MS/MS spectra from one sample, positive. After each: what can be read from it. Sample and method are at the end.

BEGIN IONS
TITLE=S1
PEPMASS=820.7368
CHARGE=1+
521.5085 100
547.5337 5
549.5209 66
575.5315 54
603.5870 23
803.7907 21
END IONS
The ion is C51H98NO6+. This scan alone may not settle the call. Retention 65.7 min.

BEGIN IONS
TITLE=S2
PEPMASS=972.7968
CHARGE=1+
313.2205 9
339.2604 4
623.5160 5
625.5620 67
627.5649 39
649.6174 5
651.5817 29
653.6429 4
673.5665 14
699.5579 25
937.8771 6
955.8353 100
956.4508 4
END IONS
Ion formula probably C63H106NO6+. This scan alone may not settle the call. Retention 65.8 min.

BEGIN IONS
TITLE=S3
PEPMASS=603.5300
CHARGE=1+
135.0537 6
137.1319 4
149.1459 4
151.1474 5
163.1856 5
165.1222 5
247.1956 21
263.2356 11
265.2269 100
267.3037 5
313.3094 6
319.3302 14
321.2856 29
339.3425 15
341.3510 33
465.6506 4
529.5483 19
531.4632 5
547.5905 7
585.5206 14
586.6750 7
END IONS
The ion is C39H71O4+. This scan alone may not settle the call. Much of the strong signal is not assigned to this ion. Retention 65.9 min.

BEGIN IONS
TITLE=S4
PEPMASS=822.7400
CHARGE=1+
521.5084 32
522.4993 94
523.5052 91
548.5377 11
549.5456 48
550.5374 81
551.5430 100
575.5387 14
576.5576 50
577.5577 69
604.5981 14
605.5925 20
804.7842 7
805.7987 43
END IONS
Ion formula probably C51H98NO6+. What was isolated is the M+2 isotope of that ion. Retention 65.9 min.

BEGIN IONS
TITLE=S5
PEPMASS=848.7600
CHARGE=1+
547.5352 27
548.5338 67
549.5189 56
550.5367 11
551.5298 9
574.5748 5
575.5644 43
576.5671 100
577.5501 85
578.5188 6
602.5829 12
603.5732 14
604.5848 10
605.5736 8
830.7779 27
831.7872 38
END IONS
Ion formula probably C53H100NO6+. What was isolated is the M+2 isotope of that ion. Retention 66.1 min.

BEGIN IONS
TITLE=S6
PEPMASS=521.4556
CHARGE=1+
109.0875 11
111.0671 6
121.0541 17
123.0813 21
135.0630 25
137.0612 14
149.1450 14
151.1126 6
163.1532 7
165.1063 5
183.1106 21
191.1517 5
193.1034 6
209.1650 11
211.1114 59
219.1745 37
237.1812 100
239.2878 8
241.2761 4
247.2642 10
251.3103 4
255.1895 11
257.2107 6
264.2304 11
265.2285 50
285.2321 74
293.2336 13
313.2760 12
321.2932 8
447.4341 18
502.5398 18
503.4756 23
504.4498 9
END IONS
The ion is C33H61O4+. This scan alone may not settle the call. Much of the strong signal is not assigned to this ion. Retention 66.2 min.

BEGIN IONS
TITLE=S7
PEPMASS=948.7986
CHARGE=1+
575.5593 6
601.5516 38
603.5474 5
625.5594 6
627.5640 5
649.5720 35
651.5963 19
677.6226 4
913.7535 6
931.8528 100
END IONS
Ion formula probably C61H106NO6+. Much of the strong signal is not assigned to this ion. Retention 66.2 min.

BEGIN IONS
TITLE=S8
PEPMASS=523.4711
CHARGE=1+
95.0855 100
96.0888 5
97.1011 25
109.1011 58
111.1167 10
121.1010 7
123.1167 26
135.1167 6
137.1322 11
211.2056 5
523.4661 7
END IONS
Ion formula probably C33H63O4+. Retention 66.3 min.
Peaks:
95.0855 C7H11+
97.1011 C7H13+
109.1011 C8H13+
111.1167 C8H15+
121.1010 C9H13+
123.1167 C9H15+
135.1167 C10H15+
137.1322 C10H17+
211.2056 C14H27O+
523.4661 precursor

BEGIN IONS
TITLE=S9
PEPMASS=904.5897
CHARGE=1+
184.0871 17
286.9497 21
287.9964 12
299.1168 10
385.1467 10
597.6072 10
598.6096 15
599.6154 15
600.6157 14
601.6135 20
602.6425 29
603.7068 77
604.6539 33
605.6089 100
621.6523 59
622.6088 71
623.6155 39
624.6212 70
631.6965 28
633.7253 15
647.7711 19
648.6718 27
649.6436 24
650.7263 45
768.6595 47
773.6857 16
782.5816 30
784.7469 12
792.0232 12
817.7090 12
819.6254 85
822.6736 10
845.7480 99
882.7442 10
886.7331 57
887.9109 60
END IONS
Ion formula probably C47H87NO13P+. Retention 66.3 min.

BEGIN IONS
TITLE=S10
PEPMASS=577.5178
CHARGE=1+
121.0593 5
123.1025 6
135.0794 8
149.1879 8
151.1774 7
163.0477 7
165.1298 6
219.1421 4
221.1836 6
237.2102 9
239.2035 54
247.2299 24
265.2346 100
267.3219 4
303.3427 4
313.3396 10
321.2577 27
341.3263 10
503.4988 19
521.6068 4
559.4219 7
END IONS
Ion formula probably C37H69O4+. This scan alone may not settle the call. Much of the strong signal is not assigned to this ion. Retention 66.4 min.

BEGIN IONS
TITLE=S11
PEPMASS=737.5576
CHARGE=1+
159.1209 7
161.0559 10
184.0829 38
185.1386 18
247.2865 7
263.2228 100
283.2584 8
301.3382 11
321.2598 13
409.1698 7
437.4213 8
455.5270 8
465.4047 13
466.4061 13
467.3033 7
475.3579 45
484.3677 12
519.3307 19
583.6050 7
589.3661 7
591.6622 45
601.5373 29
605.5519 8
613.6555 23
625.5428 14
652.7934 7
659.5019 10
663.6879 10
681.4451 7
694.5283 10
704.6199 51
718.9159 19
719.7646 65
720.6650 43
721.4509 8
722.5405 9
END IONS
Ion formula probably C42H78N2O6P+. This scan alone may not settle the call. Retention 66.4 min.

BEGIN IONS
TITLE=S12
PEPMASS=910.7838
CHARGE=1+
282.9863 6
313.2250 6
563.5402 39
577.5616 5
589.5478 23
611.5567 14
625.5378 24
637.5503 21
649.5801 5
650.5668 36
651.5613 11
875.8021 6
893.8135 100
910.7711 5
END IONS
Ion formula probably C58H104NO6+. This scan alone may not settle the call. Retention 66.6 min.

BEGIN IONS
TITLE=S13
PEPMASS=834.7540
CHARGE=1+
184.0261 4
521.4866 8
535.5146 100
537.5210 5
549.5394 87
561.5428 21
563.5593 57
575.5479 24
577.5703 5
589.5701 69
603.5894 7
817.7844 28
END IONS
The ion is C52H100NO6+. This scan alone may not settle the call. Retention 66.6 min.

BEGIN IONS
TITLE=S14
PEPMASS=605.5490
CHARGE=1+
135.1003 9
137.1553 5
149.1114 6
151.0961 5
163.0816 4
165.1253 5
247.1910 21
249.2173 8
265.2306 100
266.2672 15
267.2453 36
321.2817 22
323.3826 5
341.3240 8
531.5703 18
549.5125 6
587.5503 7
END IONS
The ion is C39H73O4+. This scan alone may not settle the call. Retention 66.7 min.

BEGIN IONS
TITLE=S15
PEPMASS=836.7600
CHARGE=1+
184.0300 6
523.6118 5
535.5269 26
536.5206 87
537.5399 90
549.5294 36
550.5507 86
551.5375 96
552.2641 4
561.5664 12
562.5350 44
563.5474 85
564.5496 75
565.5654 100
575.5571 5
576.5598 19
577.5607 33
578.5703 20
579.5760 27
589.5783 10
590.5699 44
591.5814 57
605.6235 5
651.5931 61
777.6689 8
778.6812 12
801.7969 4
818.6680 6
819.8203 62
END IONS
Ion formula probably C52H100NO6+. What was isolated is the M+2 isotope of that ion. Retention 66.8 min.

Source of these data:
Organism: Homo sapiens
Instrument: LTQ Orbitrap Velos
Preparation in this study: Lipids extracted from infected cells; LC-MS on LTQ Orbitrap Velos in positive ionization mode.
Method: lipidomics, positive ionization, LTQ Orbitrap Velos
Treatment: icSARS-CoV infection
Dose: MOI 5
Time: 48 h post-infection
Strain: 2B4
Material: cells
Data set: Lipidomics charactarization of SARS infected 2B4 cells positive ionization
